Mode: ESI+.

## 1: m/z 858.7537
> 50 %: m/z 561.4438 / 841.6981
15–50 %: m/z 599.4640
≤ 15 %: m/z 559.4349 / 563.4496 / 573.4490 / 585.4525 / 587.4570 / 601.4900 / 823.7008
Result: Ion formula probably C54H100NO6+. Some main peaks are unassigned, so the spectrum may be mixed. Retention 27.0 min.

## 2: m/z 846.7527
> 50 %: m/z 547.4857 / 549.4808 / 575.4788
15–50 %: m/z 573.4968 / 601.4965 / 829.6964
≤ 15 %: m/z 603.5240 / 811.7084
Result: Composition C53H100NO6+; not identified further. This scan alone may not settle the call. Some main peaks are unassigned, so the spectrum may be mixed. Retention 27.1 min.

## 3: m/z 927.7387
> 50 %: m/z 623.5737 / 645.6035 [C39H81O6+] / 647.5867 / 671.5615 [C43H75O5+]
15–50 %: m/z 597.5529 / 648.5667
≤ 15 %: m/z 621.6109 / 624.5732 / 646.6641 / 672.5418
Result: Composition C59H100NaO6+; not identified further. This scan alone may not settle the call. Retention 27.1 min.

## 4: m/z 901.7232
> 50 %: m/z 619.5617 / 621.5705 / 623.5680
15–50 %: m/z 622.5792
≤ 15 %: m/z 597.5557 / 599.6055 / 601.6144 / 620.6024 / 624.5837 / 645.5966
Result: Composition C57H98NaO6+; not identified further. This scan alone may not settle the call. Retention 27.0 min.

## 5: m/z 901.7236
> 50 %: m/z 597.5436 [C37H73O5+] / 621.5582 / 645.5383
≤ 15 %: m/z 575.5429 / 598.5052 / 599.5796 / 619.5450 [C43H71O2+] / 622.5082 / 646.5076 / 647.5214
Result: Composition C57H98NaO6+; not identified further. This scan alone may not settle the call. Retention 27.1 min.

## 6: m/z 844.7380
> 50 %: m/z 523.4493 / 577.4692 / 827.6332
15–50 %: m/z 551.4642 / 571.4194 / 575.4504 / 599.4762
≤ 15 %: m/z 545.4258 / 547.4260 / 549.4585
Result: Ion formula probably C53H98NO6+. Some main peaks are unassigned, so the spectrum may be mixed. Retention 27.1 min.

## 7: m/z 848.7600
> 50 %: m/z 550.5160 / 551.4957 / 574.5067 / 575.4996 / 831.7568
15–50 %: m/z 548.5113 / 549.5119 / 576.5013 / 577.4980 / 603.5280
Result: Composition C53H100NO6+; not identified further. What was isolated is the M+2 isotope of that ion. Retention 27.2 min.

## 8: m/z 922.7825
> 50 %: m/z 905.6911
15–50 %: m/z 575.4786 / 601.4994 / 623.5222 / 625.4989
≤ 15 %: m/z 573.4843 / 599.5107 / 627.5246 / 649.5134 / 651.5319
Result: Composition C59H104NO6+; not identified further. Some main peaks are unassigned, so the spectrum may be mixed. Retention 27.0 min.

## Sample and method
Species: Homo sapiens
Instrument: LTQ Velos ETD
Method: LC-MS/MS lipidomics positive mode
Clinical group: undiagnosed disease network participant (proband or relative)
Material: blood plasma
Study: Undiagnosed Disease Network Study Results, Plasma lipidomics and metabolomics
